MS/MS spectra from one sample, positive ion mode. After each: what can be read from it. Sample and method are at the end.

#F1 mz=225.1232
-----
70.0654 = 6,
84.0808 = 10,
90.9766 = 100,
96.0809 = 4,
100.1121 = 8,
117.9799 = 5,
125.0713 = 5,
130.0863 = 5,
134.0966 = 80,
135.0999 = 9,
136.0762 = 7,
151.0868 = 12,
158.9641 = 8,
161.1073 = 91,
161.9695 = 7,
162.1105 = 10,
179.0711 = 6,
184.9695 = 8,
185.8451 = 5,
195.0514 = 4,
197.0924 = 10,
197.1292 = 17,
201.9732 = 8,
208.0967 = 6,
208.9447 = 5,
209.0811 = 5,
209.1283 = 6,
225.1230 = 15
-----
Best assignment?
C11H17N2O3+; most likely C11H16N2O3 as [M+H]+. No structure assigned. Class: Carboxylic acids and derivatives. (p = 0.77). Retention 1.3 min.
Candidates for C11H16N2O3 [M+H]+, with the chance of each: 0.30 2-amino-6-(2-formylpyrrol-1-yl)hexanoic acid, NC(CCCCn1cccc1C=O)C(=O)O | 0.04 O=CNC(CCCCn1cccc1)C(=O)O (in silico) | 0.66 not listed
Peak assignments: 70.0654: C4H8N+ (loss of C7H9NO3) | 84.0808: C5H10N+ (loss of C6H7NO3) | 96.0809: C6H10N+ (loss of C5H7NO3) | 100.1121: C6H14N+ (loss of C5H3NO3) | 125.0713: C6H9N2O+ (loss of C5H8O2) | 130.0863: C6H12NO2+ (loss of C5H5NO) | 134.0966: C9H12N+ (loss of C2H5NO3) | 136.0762: C8H10NO+ (loss of C3H7NO2) | 151.0868: C8H11N2O+ (loss of C3H6O2) | 161.1073: C10H13N2+ (loss of CH2O2 + H2O) | 179.0711: C10H11O3+ (loss of CH6N2) | 197.0924: C9H13N2O3+ (loss of C2H4) | 197.1292: C10H17N2O2+ (loss of CO) | 208.0967: C11H14NO3+ (loss of NH3) | 225.1230: C11H17N2O3+ (precursor)

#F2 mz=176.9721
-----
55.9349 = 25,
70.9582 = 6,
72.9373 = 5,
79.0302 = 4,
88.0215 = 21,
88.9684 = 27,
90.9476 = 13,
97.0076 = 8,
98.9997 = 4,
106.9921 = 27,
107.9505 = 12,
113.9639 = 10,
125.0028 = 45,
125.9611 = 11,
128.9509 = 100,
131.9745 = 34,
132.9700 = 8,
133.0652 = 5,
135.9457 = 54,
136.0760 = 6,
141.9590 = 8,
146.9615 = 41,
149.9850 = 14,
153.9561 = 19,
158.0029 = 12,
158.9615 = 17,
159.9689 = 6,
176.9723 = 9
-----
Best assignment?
Reads as inorganic or metal-containing ion. (p = 0.80). Retention 1.3 min.

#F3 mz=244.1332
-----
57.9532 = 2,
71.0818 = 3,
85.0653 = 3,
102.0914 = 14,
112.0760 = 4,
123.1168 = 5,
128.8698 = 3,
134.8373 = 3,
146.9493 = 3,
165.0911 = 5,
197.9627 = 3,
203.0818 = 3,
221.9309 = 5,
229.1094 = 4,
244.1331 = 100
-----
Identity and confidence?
Ion formula probably C15H18NO2+. (p = 0.88). Retention 1.3 min.
Peak assignments: 85.0653: C5H9O+ (loss of C10H9NO) | 102.0914: C5H12NO+ (loss of C10H6O) | 112.0760: C6H10NO+ (loss of C9H8O) | 123.1168: C9H15+ (loss of C6H3NO2) | 165.0911: C10H13O2+ (loss of C5H5N) | 229.1094: C14H15NO2+• | 244.1331: C15H18NO2+ (precursor)

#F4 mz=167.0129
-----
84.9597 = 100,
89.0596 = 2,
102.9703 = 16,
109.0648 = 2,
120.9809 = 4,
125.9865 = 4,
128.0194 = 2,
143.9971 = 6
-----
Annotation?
Reads as inorganic or metal-containing ion. (p = 0.80). Retention 1.4 min.

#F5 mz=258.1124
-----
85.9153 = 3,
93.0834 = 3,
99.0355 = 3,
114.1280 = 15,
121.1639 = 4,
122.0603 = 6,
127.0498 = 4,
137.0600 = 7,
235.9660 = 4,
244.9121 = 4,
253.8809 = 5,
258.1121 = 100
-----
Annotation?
Ion formula probably C15H16NO3+. Retention 1.4 min.

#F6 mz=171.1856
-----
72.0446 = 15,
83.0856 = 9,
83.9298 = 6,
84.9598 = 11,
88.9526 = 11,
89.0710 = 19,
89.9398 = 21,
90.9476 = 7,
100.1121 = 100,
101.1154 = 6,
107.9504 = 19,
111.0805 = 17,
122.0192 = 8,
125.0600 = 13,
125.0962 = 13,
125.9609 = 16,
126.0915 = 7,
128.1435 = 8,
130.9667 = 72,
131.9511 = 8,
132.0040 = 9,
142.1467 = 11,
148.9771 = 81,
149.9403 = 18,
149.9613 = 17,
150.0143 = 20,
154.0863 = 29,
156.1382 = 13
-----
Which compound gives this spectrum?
Ion formula probably C10H23N2+. A better scan would help confirm this. Much of the strong signal is not assigned to this ion. Retention 1.4 min.

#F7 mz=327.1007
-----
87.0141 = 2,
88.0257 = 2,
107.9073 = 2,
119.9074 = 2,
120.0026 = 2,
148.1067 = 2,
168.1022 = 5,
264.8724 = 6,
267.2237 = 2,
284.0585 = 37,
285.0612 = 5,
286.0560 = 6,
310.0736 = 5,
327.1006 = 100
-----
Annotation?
Ranked ion formulas (unconfirmed): C14H19N2O5S+ (49% of fragment height). If C14H19N2O5S+: peaks explained: 310.0736 C14H16NO5S+, 284.0585 C12H14NO5S+, 168.1022 C9H14NO2+. Precursor loses NH3 to 310.0736. Retention 1.4 min.

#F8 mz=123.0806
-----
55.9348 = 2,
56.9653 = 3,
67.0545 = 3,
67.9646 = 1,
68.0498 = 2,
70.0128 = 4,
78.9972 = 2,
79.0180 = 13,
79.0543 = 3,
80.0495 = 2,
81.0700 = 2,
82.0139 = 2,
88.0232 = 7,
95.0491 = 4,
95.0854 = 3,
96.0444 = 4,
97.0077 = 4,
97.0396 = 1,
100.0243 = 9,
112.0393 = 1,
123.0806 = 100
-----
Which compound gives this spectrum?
Ion formula C8H11O+; adduct and structure open. Possibly formed in the source. Retention 1.4 min.

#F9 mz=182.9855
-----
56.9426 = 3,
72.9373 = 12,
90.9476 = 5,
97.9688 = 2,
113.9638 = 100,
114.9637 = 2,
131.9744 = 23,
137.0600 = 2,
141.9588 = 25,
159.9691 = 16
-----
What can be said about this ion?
Reads as inorganic or metal-containing ion. (p = 0.80). Retention 1.5 min.

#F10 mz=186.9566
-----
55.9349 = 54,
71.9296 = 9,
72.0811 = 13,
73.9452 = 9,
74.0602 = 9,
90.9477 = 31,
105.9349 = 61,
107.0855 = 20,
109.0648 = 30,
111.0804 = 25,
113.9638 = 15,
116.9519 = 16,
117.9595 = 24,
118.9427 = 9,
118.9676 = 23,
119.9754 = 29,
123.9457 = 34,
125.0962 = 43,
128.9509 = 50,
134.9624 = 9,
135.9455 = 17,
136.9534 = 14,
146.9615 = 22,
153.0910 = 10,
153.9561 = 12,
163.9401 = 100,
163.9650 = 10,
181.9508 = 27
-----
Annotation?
Reads as inorganic or metal-containing ion. (p = 0.80). Retention 1.5 min.

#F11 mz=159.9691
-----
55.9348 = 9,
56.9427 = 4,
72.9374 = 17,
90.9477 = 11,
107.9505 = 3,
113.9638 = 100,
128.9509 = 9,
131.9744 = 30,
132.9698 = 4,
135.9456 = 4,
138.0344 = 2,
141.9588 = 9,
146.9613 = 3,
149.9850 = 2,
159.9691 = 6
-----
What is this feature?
Reads as inorganic or metal-containing ion. (p = 0.80). Retention 1.5 min.

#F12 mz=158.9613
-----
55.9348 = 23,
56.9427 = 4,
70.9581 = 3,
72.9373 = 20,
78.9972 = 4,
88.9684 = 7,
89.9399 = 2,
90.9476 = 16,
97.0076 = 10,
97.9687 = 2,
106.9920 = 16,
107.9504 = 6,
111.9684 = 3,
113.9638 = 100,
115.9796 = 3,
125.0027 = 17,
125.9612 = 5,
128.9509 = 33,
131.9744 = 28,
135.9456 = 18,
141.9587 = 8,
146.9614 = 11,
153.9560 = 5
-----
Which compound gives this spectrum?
Reads as inorganic or metal-containing ion. (p = 0.80). Retention 1.5 min.

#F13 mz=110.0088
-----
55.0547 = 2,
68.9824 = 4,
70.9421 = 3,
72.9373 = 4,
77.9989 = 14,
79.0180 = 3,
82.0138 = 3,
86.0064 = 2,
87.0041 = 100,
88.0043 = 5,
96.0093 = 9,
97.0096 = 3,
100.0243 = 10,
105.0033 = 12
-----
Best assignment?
Probably not a sample metabolite as such: magnesium adduct ion, MgC3H4NO2+. (p = 0.94). Retention 1.5 min.

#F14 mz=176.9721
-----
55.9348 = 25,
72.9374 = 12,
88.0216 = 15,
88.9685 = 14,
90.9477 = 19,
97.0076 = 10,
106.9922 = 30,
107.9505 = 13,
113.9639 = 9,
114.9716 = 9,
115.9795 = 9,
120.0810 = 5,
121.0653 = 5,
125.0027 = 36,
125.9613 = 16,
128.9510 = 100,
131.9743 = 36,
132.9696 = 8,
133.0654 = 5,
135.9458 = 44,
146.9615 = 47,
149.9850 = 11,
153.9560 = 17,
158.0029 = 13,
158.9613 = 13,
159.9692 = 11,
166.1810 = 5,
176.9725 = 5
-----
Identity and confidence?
Reads as inorganic or metal-containing ion. (p = 0.80). Retention 1.5 min.

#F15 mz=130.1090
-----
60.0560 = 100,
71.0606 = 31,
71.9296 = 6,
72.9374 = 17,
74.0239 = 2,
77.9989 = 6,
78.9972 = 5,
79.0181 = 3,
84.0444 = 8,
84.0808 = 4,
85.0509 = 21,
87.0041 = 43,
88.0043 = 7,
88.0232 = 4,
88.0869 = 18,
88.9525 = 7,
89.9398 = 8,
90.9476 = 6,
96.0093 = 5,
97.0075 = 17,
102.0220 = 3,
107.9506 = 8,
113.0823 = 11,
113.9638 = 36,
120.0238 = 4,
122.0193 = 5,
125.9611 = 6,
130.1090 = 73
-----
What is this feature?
C4H12N5+; most likely C4H11N5 as [M+H]+. No structure assigned. (p = 0.82). Retention 1.5 min.
Peak assignments: 71.0606: C3H7N2+ (loss of CH5N3) | 88.0869: C3H10N3+ (loss of CH2N2) | 113.0823: C4H9N4+ (loss of NH3) | 130.1090: C4H12N5+ (precursor)

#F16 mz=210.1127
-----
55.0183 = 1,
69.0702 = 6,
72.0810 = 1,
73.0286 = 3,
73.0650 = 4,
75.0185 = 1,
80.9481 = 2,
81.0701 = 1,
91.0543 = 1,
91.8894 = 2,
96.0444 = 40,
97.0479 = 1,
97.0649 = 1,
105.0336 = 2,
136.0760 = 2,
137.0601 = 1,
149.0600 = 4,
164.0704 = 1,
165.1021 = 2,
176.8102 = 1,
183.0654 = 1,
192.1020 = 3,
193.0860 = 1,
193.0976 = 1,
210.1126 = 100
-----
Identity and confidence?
Ion formula probably C11H16NO3+. (p = 0.58). Retention 1.5 min.
Candidates for C11H15NO3 [M+H]+, with the chance of each: 0.11 6-(4-oxo-1-pyridinyl)hexanoic acid, O=C(O)CCCCCn1ccc(=O)cc1 | 0.05 6-pyridin-3-yloxyhexanoic acid, O=C(O)CCCCCOc1cccnc1 | 0.84 not listed
Peak assignments: 69.0702: C5H9+ (loss of C6H7NO3) | 73.0286: C3H5O2+ (loss of C8H11NO) | 73.0650: C4H9O+ (loss of C7H7NO2) | 96.0444: C5H6NO+ (loss of C6H10O2) | 105.0336: C7H5O+ (loss of C4H11NO2) | 136.0760: C8H10NO+ (loss of C3H6O2) | 149.0600: C9H9O2+ (loss of C2H7NO) | 192.1020: C11H14NO2+ (loss of H2O) | 210.1126: C11H16NO3+ (precursor)

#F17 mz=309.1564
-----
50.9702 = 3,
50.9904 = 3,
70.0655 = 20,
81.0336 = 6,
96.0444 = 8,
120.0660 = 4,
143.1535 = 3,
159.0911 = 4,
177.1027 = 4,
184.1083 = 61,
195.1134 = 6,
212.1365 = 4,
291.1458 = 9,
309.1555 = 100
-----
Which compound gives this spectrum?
Ion formula probably C14H21N4O4+. (p = 0.66). Retention 1.6 min.
Candidates for C14H20N4O4 [M+H]+, with the chance of each: 0.34 O=C1NCC(=O)N2CCCC2C(=O)NCC(=O)N2CCCC12 | 0.06 O=C1CNC(=O)C2CCCN2C(=O)C2CCCN2C(=O)CN1 (in silico) | 0.60 not listed
Peak assignments: 70.0655: C4H8N+ | 81.0336: C5H5O+ | 96.0444: C5H6NO+ | 120.0660: C4H10NO3+ (loss of C10H11N3O) | 159.0911: C10H11N2+ (loss of C4H10N2O4) | 177.1027: C10H13N2O+ (loss of C4H8N2O3) | 184.1083: C8H14N3O2+ (loss of C6H7NO2) | 195.1134: C10H15N2O2+ (loss of C4H6N2O2) | 291.1458: C14H19N4O3+ (loss of H2O) | 309.1555: C14H21N4O4+ (precursor)

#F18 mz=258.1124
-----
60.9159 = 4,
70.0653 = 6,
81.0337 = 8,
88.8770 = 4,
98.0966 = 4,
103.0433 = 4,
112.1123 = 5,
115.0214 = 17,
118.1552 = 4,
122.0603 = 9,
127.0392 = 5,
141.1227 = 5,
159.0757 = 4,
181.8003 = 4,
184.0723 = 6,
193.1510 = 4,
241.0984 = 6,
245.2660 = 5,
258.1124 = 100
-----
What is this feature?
By mass alone: 127.0392 C6H7O3+, 122.0603 C7H8NO+, 81.0337 C5H5O+, 70.0653 C4H8N+. Retention 1.6 min.

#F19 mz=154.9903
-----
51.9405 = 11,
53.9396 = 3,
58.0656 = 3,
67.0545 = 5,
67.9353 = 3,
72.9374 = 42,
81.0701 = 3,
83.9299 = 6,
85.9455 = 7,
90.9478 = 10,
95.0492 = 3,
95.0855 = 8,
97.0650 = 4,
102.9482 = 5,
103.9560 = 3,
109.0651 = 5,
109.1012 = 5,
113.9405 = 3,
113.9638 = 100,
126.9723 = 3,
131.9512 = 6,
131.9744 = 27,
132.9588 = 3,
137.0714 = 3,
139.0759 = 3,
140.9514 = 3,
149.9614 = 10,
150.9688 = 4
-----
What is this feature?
Reads as inorganic or metal-containing ion. (p = 0.80). Retention 1.6 min.

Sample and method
Organism or sample type: Homo sapiens
MS platform: Q Exactive
Method: positive mode, Q Exactive
Material: stool
Clinical group: schizophrenia
Data set: Schizophrenia and aging study
